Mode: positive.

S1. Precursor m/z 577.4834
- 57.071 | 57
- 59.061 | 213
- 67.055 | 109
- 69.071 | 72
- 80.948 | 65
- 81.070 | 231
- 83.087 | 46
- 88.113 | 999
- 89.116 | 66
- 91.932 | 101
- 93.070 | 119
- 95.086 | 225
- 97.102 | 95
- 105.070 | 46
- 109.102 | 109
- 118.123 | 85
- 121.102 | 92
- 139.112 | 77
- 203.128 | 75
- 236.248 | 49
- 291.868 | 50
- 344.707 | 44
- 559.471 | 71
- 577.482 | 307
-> Ion formula probably C36H65O5+. Another ion of the same compound would help confirm this. Some main peaks are unassigned, so the spectrum may be mixed. Retention time: 7.5 min.

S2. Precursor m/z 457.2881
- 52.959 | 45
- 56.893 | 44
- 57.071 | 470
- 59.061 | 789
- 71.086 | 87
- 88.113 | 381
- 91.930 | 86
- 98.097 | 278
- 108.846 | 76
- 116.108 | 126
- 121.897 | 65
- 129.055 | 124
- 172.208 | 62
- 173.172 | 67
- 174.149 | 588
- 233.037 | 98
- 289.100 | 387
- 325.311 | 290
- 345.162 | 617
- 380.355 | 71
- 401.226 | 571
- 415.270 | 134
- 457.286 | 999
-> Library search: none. No confident formula. Neutral losses: C4H8 to 401.226. Fragments with one fitting formula: 172.208 C11H26N+, 98.097 C6H12N+, 88.113 C5H14N+, 71.086 C5H11+, 59.061 C2H7N2+, 57.071 C4H9+. Retention time: 7.2 min.

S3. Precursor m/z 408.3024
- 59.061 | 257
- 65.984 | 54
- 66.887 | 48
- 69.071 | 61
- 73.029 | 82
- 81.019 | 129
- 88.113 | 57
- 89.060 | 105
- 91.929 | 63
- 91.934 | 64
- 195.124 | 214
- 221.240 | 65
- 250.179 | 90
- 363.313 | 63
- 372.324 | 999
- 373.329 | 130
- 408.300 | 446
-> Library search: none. No confident formula. Fragments with one fitting formula: 89.060 C4H9O2+, 88.113 C5H14N+, 73.029 C3H5O2+, 69.071 C5H9+, 59.061 C2H7N2+. Retention time: 7.8 min.

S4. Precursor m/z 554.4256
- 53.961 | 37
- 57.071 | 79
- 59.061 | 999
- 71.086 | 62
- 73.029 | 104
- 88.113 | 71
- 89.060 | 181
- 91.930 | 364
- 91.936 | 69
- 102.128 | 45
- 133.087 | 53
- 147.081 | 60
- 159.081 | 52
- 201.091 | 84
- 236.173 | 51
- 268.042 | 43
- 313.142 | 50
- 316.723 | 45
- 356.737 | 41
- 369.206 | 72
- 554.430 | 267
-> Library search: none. No confident formula. Fragments with one fitting formula: 89.060 C4H9O2+, 88.113 C5H14N+, 73.029 C3H5O2+, 71.086 C5H11+, 59.061 C2H7N2+, 57.071 C4H9+. Commonly read as 89.060 (polyethylene glycol unit), though other structures fit. Retention time: 7.0 min.

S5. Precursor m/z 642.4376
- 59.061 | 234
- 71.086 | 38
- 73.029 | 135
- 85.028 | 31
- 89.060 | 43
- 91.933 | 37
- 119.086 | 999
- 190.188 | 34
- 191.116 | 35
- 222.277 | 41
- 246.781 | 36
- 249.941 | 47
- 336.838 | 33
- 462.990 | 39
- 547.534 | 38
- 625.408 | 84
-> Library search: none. No confident formula. Fragments with one fitting formula: 119.086 C9H11+, 73.029 C3H5O2+, 59.061 C2H7N2+. Retention time: 7.3 min.

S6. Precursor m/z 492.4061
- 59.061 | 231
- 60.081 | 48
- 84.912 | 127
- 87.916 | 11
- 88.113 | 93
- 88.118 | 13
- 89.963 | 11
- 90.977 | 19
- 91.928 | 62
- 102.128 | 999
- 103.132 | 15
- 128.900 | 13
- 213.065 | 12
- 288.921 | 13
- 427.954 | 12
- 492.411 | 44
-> Ion formula probably C30H54NO4+. Confidence 0.65. Retention time: 7.3 min.
Peak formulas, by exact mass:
492.411 C30H54NO4+ precursor
102.128 C6H16N+
88.113 C5H14N+
60.081 C3H10N+

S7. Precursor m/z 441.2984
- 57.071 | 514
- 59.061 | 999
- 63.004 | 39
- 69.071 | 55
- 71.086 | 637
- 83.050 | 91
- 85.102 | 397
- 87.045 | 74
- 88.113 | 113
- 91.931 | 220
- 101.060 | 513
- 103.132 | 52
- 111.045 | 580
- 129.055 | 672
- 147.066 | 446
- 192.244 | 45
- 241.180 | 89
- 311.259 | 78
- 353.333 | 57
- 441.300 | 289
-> Ion formula C26H42NaO4+; adduct and structure open. Class: Benzene and substituted derivatives. Another ion of the same compound would help confirm this. Confidence 0.92. Retention time: 7.7 min.
Peak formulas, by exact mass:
441.300 C26H42NaO4+ precursor
147.066 C6H11O4+
129.055 C6H9O3+
111.045 C6H7O2+
101.060 C5H9O2+
87.045 C4H7O2+
85.102 C6H13+
83.050 C5H7O+
71.086 C5H11+
69.071 C5H9+
57.071 C4H9+

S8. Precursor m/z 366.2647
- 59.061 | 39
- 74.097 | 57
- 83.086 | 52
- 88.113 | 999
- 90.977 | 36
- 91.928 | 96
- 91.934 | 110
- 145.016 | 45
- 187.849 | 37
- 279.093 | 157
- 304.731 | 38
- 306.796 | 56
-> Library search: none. Candidate ion formulas, none certain: C21H36NO4+ (45% of fragment height). Fragments with one fitting formula: 88.113 C5H14N+, 83.086 C6H11+, 74.097 C4H12N+. Retention time: 7.3 min.

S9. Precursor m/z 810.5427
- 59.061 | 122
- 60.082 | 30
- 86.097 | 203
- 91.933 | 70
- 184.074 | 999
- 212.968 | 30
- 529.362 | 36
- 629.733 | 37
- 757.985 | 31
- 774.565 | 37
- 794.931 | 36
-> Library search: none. No confident formula. Fragments with one fitting formula: 86.097 C5H12N+, 59.061 C2H7N2+. Retention time: 7.0 min.

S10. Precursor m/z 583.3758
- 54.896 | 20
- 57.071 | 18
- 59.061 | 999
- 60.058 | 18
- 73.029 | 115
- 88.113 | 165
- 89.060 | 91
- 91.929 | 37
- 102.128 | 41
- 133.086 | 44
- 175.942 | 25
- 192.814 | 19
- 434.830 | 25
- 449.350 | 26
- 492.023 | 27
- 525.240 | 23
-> Ion formula probably C30H57NaO7P+. Another ion of the same compound would help confirm this. Some main peaks are unassigned, so the spectrum may be mixed. Retention time: 7.0 min.

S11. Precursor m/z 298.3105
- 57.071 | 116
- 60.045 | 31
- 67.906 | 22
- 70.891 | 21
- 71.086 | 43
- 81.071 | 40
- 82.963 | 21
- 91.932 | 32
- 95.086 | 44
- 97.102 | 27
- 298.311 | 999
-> C19H40NO+; most likely C19H39NO as [M+H]+. No structure assigned. Confidence 0.86. Retention time: 7.7 min.
Peak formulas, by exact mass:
298.311 C19H40NO+ precursor
97.102 C7H13+
95.086 C7H11+
81.071 C6H9+
71.086 C5H11+
60.045 C2H6NO+
57.071 C4H9+

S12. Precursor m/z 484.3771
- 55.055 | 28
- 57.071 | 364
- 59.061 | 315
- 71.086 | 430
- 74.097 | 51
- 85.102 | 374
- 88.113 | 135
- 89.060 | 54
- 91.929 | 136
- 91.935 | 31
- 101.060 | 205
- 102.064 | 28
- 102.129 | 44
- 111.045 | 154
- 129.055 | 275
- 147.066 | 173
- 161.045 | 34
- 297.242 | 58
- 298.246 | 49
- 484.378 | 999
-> Ion formula probably C29H51NNaO3+. Another ion of the same compound would help confirm this. Confidence 0.84. Retention time: 7.3 min.
Peak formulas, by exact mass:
484.378 C29H51NNaO3+ precursor
129.055 C6H9O3+
111.045 C6H7O2+
102.129 C6H16N+
101.060 C5H9O2+
88.113 C5H14N+
85.102 C6H13+
74.097 C4H12N+
71.086 C5H11+
57.071 C4H9+
55.055 C4H7+

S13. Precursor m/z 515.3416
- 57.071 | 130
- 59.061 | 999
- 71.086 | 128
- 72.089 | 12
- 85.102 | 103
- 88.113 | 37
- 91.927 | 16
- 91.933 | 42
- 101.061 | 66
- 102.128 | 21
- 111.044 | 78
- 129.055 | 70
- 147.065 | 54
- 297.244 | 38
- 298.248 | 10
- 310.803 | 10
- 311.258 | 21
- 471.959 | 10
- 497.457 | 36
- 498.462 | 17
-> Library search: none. No confident formula. Fragments with one fitting formula: 85.102 C6H13+, 71.086 C5H11+, 59.061 C2H7N2+, 57.071 C4H9+. Retention time: 7.1 min.

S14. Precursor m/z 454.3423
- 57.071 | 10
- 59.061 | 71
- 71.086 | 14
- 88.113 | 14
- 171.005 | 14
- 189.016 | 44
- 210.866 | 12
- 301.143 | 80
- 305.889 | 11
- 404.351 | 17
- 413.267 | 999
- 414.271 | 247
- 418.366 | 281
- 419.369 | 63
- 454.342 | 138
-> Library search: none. No confident formula. Neutral losses: HCl to 418.366. Fragments with one fitting formula: 59.061 C2H7N2+. Retention time: 7.6 min.

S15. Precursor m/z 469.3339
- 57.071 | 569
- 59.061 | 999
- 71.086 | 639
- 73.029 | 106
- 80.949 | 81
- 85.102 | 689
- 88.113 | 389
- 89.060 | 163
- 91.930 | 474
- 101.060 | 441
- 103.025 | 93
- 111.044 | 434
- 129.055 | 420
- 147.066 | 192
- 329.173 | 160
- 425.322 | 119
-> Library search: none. No confident formula. Fragments with one fitting formula: 89.060 C4H9O2+, 88.113 C5H14N+, 85.102 C6H13+, 73.029 C3H5O2+, 71.086 C5H11+, 59.061 C2H7N2+, 57.071 C4H9+. Commonly read as 89.060 (polyethylene glycol unit), though other structures fit. Retention time: 7.0 min.

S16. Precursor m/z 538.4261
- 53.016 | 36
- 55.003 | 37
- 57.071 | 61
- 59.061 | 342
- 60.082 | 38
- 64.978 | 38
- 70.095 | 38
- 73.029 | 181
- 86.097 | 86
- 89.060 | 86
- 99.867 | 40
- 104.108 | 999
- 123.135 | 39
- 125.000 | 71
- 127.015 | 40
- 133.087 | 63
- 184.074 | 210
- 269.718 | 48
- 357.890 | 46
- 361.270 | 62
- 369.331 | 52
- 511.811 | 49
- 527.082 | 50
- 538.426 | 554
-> A weak lead: LPC O-20:0, C28H60NO6P, [M+H]+. Confidence 0.59. Retention time: 7.2 min.
Peak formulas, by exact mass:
538.426 C28H61NO6P+ precursor
184.074 C5H15NO4P+
125.000 C2H6O4P+
104.108 C5H14NO+
86.097 C5H12N+
73.029 C3H5O2+
57.071 C4H9+

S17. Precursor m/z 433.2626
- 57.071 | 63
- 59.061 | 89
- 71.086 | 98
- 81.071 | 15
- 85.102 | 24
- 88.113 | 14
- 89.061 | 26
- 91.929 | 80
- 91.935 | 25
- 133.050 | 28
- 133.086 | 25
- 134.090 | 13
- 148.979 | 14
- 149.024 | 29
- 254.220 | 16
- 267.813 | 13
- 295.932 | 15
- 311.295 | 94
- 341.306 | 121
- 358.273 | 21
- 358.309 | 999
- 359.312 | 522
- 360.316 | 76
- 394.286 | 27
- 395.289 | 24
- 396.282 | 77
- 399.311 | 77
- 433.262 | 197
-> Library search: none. No confident formula. Fragments with one fitting formula: 71.086 C5H11+, 59.061 C2H7N2+, 57.071 C4H9+. Retention time: 7.2 min.

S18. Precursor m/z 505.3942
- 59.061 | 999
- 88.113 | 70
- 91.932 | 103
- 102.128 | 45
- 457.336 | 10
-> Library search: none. No confident formula. Fragments with one fitting formula: 88.113 C5H14N+, 59.061 C2H7N2+. Retention time: 7.6 min.

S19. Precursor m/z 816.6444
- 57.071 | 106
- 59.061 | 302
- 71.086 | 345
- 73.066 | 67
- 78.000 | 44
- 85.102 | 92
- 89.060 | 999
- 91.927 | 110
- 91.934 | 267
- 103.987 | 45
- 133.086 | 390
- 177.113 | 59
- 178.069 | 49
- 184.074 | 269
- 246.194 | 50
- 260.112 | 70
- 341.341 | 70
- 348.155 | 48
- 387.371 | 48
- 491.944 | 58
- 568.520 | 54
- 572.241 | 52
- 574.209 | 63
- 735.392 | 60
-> Tentatively CCCCCCCCCCCCCCCCCCOCCOCCOCCOCCOCCOCCOCCOCCOCCOCCOCCOCCO or a related isomer (C42H86O13, [M+NH4]+). Class: Organooxygen compounds. Confidence 0.51. Retention time: 7.0 min.
Structure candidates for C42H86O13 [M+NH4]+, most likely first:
51% CCCCCCCCCCCCCCCCCCOCCOCCOCCOCCOCCOCCOCCOCCOCCOCCOCCOCCO
49% other
Peak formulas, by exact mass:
348.155 C11H26NO11+
341.341 C22H45O2+
260.112 C11H18NO6+
177.113 C8H17O4+
133.086 C6H13O3+
89.060 C4H9O2+
85.102 C6H13+
73.066 C4H9O+
71.086 C5H11+
57.071 C4H9+

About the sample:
Organism or sample type: Homo sapiens
Instrument: Q-Exactive
Preparation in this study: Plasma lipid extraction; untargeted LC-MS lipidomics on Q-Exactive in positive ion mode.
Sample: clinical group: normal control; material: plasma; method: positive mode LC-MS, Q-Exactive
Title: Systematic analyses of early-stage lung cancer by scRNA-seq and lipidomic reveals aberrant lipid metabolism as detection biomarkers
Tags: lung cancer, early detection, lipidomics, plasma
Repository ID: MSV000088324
